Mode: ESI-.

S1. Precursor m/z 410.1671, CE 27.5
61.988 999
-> Candidate ion formulas, none certain: C16H28NO11- (86% of fragment height); C17H32NO6S2- (93% of fragment height). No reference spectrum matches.

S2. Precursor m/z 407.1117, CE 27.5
125.025 55 C6H5O3-
165.092 205 C10H13O2-
209.082 999 C11H13O4-
210.085 68
371.135 149 C17H23O9-
-> Likely formula C17H24O9 ([M+Cl]-, ion C17H24ClO9-). Class: Organooxygen compounds.
Candidates for C17H24O9 [M+Cl]-, with the chance of each: 24% 1-[(pentanoyl)-phloroglucinyl]-glucopyranoside, CCCCC(=O)c1c(O)cc(O)cc1OC1OC(CO)C(O)C(O)C1O; 3% multifidol glucoside, CCC(C)C(=O)c1c(O)cc(O)cc1OC1OC(CO)C(O)C(O)C1O; 73% not listed

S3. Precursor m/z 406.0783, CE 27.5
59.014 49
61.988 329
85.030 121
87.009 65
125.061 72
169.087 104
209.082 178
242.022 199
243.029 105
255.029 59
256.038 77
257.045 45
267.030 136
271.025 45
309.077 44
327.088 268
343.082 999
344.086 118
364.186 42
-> Best ion formula, uncertain: C18H16NO10-.

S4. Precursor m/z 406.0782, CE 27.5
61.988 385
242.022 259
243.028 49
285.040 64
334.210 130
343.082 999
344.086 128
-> Best ion formula, uncertain: C18H16NO10-.

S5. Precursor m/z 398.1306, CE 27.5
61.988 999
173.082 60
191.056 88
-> Candidate ion formulas, none certain: C14H24NO12- (95% of fragment height); C15H28NO7S2- (95% of fragment height). If C14H24NO12-: assigned ions: 191.056 C7H11O6-, 173.082 C8H13O4-. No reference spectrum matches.

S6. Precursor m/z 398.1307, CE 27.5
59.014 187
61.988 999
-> By mass alone: 59.014 C2H3O2-. Candidate ion formulas, none certain: C14H24NO12- (86% of fragment height). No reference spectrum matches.

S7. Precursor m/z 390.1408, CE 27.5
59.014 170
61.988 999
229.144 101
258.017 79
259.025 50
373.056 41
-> Candidate ion formulas, none certain: C16H24NO10- (87% of fragment height). If C16H24NO10-: main product ions: 259.025 C13H7O6-, 229.144 C12H21O4-, 59.014 C2H3O2-. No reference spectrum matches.

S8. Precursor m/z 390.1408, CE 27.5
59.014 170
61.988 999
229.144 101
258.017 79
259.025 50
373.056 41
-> Candidate ion formulas, none certain: C16H24NO10- (87% of fragment height). If C16H24NO10-: fragments: 259.025 C13H7O6-, 229.144 C12H21O4-, 59.014 C2H3O2-. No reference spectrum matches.

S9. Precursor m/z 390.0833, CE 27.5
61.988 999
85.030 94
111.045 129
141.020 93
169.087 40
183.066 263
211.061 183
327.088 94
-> Candidate ion formulas, none certain: C18H16NO9- (93% of fragment height); C19H20NO4S2- (93% of fragment height). If C18H16NO9-: assigned ions: 211.061 C10H11O5-, 183.066 C9H11O4-, 141.020 C6H5O4-, 111.045 C6H7O2-, 85.030 C4H5O2-. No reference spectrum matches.

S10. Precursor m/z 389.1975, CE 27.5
57.034 87 C3H5O-
59.014 47 C2H3O2-
71.050 23 C4H7O-
85.030 161 C4H5O2-
99.082 29 C6H11O-
101.061 51 C5H9O2-
109.066 38 C7H9O-
124.053 33
125.025 34 C6H5O3-
125.061 184 C7H9O2-
127.077 34 C7H11O2-
137.061 27 C8H9O2-
137.097 210 C9H13O-
139.077 47 C8H11O2-
153.092 32 C9H13O2-
165.092 47 C10H13O2-
169.087 117 C9H13O3-
179.109 31 C11H15O2-
181.087 28 C10H13O3-
191.071 22 C11H11O3-
195.103 50 C11H15O3-
207.103 26 C12H15O3-
209.082 405 C11H13O4-
220.111 41 C13H16O3-•
223.098 49 C12H15O4-
235.098 106 C13H15O4-
249.113 38 C14H17O4-
261.113 33 C15H17O4-
261.150 34 C16H21O3-
289.181 56 C18H25O3-
305.139 23 C17H21O5-
327.197 22 C21H27O3-
345.207 283 C21H29O4-
346.211 31
361.202 75 C21H29O5-
389.196 999 C22H29O6- precursor
-> Best ion formula, uncertain: C22H29O6-.

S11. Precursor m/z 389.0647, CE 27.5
59.014 189 C2H3O2-
71.014 53 C3H3O2-
85.030 75 C4H5O2-
93.035 191 C6H5O-
135.045 245 C8H7O2-
173.046 415 C7H9O5-
179.035 75 C9H7O4-
191.056 999 C7H11O6-
192.060 52
227.035 186 C13H7O4-
353.088 339 C16H17O9-
354.091 42
389.065 72 C16H18ClO9- precursor
-> [M+Cl]- of C16H18O9; best candidate, uncertain: Chlorogenic Acid, O=C(C=Cc1ccc(O)c(O)c1)OC1CC(O)(C(=O)O)CC(O)C1O. Class: Organooxygen compounds.
Candidates for C16H18O9 [M+Cl]-, with the chance of each: 55% Chlorogenic Acid, O=C(C=Cc1ccc(O)c(O)c1)OC1CC(O)(C(=O)O)CC(O)C1O; 14% Cryptochlorogenic acid, O=C(C=Cc1ccc(O)c(O)c1)OC1C(O)CC(O)(C(=O)O)CC1O; 8% 1-Caffeoylquinic acid, O=C(C=Cc1ccc(O)c(O)c1)OC1(C(=O)O)CC(O)C(O)C(O)C1; 7% O=C(C=Cc1ccc(O)c(O)c1)OC(=O)C1(O)CC(O)C(O)C(O)C1; 16% not listed

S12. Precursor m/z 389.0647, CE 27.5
135.045 999 C8H7O2-
136.049 50
167.035 95 C8H7O4-
173.046 97 C7H9O5-
179.035 321 C9H7O4-
191.056 193 C7H11O6-
353.088 289 C16H17O9-
389.065 76 C16H18ClO9- precursor
-> Likely Chlorogenic Acid, O=C(C=Cc1ccc(O)c(O)c1)OC1CC(O)(C(=O)O)CC(O)C1O or a close isomer (C16H18O9, [M+Cl]-).
Candidates for C16H18O9 [M+Cl]-, with the chance of each: 33% Chlorogenic Acid, O=C(C=Cc1ccc(O)c(O)c1)OC1CC(O)(C(=O)O)CC(O)C1O; 10% Cryptochlorogenic acid, O=C(C=Cc1ccc(O)c(O)c1)OC1C(O)CC(O)(C(=O)O)CC1O; 8% 1-Caffeoylquinic acid, O=C(C=Cc1ccc(O)c(O)c1)OC1(C(=O)O)CC(O)C(O)C(O)C1; 49% not listed

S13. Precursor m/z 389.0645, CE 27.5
85.030 64 C4H5O2-
93.035 121 C6H5O-
135.046 110 C8H7O2-
173.046 97 C7H9O5-
191.056 999 C7H11O6-
192.060 53
353.088 254 C16H17O9-
389.065 77 C16H18ClO9- precursor
-> [M+Cl]- of C16H18O9; best candidate, uncertain: Chlorogenic Acid, O=C(C=Cc1ccc(O)c(O)c1)OC1CC(O)(C(=O)O)CC(O)C1O.
Candidates for C16H18O9 [M+Cl]-, with the chance of each: 55% Chlorogenic Acid, O=C(C=Cc1ccc(O)c(O)c1)OC1CC(O)(C(=O)O)CC(O)C1O; 14% Cryptochlorogenic acid, O=C(C=Cc1ccc(O)c(O)c1)OC1C(O)CC(O)(C(=O)O)CC1O; 8% 1-Caffeoylquinic acid, O=C(C=Cc1ccc(O)c(O)c1)OC1(C(=O)O)CC(O)C(O)C(O)C1; 7% O=C(C=Cc1ccc(O)c(O)c1)OC(=O)C1(O)CC(O)C(O)C(O)C1; 16% not listed

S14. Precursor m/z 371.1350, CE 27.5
81.035 46 C5H5O-
125.061 43 C7H9O2-
165.092 342 C10H13O2-
209.082 999 C11H13O4-
210.086 80
233.082 248 C13H13O4-
251.092 98 C13H15O5-
371.135 98 C17H23O9- precursor
-> [M-H]- of C17H24O9; a weak lead is 1-[(3-methylbutanoyl)phloroglucinyl]-glucopyranoside, CC(C)CC(=O)c1c(O)cc(O)cc1OC1OC(CO)C(O)C(O)C1O or something close to it. Class: Organooxygen compounds.
Candidates for C17H24O9 [M-H]-, with the chance of each: 6% 1-[(pentanoyl)-phloroglucinyl]-glucopyranoside, CCCCC(=O)c1c(O)cc(O)cc1OC1OC(CO)C(O)C(O)C1O; 4% 1-[(3-methylbutanoyl)phloroglucinyl]-glucopyranoside, CC(C)CC(=O)c1c(O)cc(O)cc1OC1OC(CO)C(O)C(O)C1O; 90% not listed

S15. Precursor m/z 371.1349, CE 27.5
139.040 92 C7H7O3-
165.092 174 C10H13O2-
209.082 999 C11H13O4-
210.085 68
-> [M-H]- of C17H24O9; a weak lead is 1-[(3-methylbutanoyl)phloroglucinyl]-glucopyranoside, CC(C)CC(=O)c1c(O)cc(O)cc1OC1OC(CO)C(O)C(O)C1O or something close to it.
Candidates for C17H24O9 [M-H]-, with the chance of each: 6% 1-[(pentanoyl)-phloroglucinyl]-glucopyranoside, CCCCC(=O)c1c(O)cc(O)cc1OC1OC(CO)C(O)C(O)C1O; 4% 1-[(3-methylbutanoyl)phloroglucinyl]-glucopyranoside, CC(C)CC(=O)c1c(O)cc(O)cc1OC1OC(CO)C(O)C(O)C1O; 90% not listed

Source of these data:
Study organism: Hypericum longistylum
Instrument: Q Exactive
Project: Reference metabolome of Hypericum longistylum, several tissues, redundant spectra removed
